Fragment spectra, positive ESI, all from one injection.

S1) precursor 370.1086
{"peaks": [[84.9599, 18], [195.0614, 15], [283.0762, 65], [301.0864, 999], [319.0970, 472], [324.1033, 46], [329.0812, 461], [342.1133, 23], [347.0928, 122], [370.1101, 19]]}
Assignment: Formula candidates: C23H16NO4+ (score 0.78, explains 83%). Assuming C23H16NO4+: main product ions: 329.0812 C21H13O4+, 301.0864 C20H13O3+. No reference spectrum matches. RT = 147 s

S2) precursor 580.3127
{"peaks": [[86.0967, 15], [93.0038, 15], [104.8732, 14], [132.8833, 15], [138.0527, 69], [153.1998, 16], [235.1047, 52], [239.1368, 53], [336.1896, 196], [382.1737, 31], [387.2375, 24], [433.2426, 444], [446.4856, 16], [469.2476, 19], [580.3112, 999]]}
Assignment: Likely CC(C)C(N)C(=O)NC(C(=O)N1CCCC1C(=O)N1CCCC1C(=O)NC(Cc1ccccc1)C(=O)O)C(C)C or a close isomer (C29H43N5O6, [M+Na]+). Class: Polypeptides. RT = 164 s.
Chance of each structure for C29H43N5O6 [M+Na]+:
  CC(C)C(N)C(=O)NC(C(=O)N1CCCC1C(=O)N1CCCC1C(=O)NC(Cc1ccccc1)C(=O)O)C(C)C 77%
  other 23%

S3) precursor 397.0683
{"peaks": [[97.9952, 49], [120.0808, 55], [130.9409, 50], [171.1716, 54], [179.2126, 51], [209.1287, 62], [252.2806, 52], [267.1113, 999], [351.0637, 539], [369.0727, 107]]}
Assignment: Neutral losses: CO to 369.0727, CH2O2 to 351.0637. Formula candidates: C14H18N2NaO8S+ (score 0.75, explains 75%). If right, neutral C14H18N2O8S, [M+Na]+. Assuming C14H18N2NaO8S+: peaks explained: 369.0727 C13H18N2NaO7S+, 351.0637 C13H16N2NaO6S+, 209.1287 C11H17N2O2+, 120.0808 C8H10N+. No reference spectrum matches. RT = 147 s

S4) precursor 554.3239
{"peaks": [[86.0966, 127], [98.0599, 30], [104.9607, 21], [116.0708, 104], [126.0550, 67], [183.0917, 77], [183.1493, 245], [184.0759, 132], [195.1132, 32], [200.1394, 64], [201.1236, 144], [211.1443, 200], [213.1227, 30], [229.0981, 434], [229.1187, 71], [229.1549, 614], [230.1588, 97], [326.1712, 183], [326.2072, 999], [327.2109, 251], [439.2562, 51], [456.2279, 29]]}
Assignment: Fragments with one fitting formula: 126.0550 C6H8NO2+, 116.0708 C5H10NO2+, 86.0966 C5H12N+. Formula candidates: C31H44N3O6+ (score 0.12, explains 91%). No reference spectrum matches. RT = 165 s

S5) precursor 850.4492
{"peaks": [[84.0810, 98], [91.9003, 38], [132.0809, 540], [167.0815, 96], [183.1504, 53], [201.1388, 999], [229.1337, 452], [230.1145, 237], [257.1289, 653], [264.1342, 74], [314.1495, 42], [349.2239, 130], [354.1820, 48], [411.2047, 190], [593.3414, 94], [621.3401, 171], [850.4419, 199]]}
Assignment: Ion formula probably C42H60N9O10+. RT = 167 s

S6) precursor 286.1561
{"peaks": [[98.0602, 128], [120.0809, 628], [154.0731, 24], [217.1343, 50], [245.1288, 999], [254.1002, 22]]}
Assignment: Fragments: 245.1288 C14H17N2O2+, 120.0809 C8H10N+. Ion formula probably C16H20N3O2+. RT = 147 s

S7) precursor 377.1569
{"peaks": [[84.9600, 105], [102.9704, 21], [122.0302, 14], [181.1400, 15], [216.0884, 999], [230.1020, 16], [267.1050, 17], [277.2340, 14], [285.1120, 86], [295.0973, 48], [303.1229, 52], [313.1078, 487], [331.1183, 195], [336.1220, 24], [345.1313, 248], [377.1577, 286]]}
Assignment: Neutral losses: CH4O to 345.1313. Fragment formulas: 345.1313 C15H17N6O4+, 216.0884 C10H10N5O+. Ion formula probably C16H21N6O5+. RT = 132 s.
Chance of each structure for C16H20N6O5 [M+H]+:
  COC(=O)NC(CCc1c(C)nc2n(C)c3nc[nH]c3c(=O)n12)C(=O)OC 49%
  other 51%

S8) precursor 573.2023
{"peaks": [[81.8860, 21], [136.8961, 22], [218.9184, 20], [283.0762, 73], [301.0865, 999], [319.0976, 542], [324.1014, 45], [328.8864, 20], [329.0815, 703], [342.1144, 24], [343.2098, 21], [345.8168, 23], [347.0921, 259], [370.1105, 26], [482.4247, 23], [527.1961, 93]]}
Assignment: Formula candidates: C35H29N2O6+ (score 0.50, explains 80%). If right, neutral C35H28N2O6, [M+H]+. Assuming C35H29N2O6+: fragments: 329.0815 C21H13O4+, 301.0865 C20H13O3+. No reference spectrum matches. RT = 147 s

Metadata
Organism: Bacillus subtilis
MS platform: Q Exactive
Study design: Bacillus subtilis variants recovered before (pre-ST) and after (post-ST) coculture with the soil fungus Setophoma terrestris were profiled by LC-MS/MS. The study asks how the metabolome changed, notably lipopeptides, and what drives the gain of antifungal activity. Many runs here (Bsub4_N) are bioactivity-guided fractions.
This injection: treatment: pre-ST (never exposed to fungus); strain: ALBA01
Study: Bacillus-Fungus interaction IV
Accession: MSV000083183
